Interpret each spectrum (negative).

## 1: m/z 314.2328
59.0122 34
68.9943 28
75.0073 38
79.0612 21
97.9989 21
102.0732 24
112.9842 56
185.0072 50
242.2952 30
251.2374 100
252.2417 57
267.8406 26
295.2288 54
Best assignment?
Ion formula probably C17H32NO4-. RT = 0.8 min Collision energy 35.

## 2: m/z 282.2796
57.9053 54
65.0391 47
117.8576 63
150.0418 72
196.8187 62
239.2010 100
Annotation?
Ion formula probably C18H36NO-. Some main peaks are unassigned, so the spectrum may be mixed. RT = 0.9 min Collision energy 35.

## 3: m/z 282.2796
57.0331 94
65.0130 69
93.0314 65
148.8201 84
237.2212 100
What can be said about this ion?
Likely formula C18H37NO ([M-H]-, ion C18H36NO-). RT = 1.5 min Collision energy 35.

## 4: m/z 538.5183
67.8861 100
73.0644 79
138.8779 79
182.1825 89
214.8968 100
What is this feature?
Reads as inorganic or metal-containing ion. (p = 0.65). RT = 9.0 min Collision energy 45.

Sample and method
Species: Homo sapiens
Instrument: Thermo LTQ XL
Study design: Lipidomic profiling of lung tissue from non-small cell lung cancer patients (adenocarcinoma and squamous cell carcinoma) to find discriminant lipids. Tumor tissue was compared with paired adjacent and distant normal tissue, with discovery and validation sets.
Material: lung tissue
Sample: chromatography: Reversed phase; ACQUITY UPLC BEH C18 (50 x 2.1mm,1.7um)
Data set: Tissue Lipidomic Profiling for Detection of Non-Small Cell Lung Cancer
